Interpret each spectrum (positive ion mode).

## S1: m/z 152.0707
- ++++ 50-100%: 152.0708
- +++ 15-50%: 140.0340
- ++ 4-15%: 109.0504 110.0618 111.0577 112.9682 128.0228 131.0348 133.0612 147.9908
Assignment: Ion formula C8H10NO2+; adduct and structure open. It comes off at 0.7 min.

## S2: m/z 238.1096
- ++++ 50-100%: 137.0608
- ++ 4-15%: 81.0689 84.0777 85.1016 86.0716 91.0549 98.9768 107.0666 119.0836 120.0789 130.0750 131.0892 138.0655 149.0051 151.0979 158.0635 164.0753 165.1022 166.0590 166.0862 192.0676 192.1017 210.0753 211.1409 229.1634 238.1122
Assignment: Fragments with one fitting formula: 91.0549 C7H7+, 85.1016 C6H13+. No formula scored well. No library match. It comes off at 2.0 min.

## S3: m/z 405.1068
- ++++ 50-100%: 214.0480 [C10H9NNaO3+ loss of C10H9NO3]
- +++ 15-50%: 215.0530
- ++ 4-15%: 208.0956
Assignment: [2M+Na]+ of C10H9NO3, probably (2-oxo-2,3-dihydro-1H-indol-3-yl)acetic acid, O=C(O)CC1C(O)=Nc2ccccc21. Another ion of the same compound would help confirm this. Estimated probability 0.73. It comes off at 2.3 min.
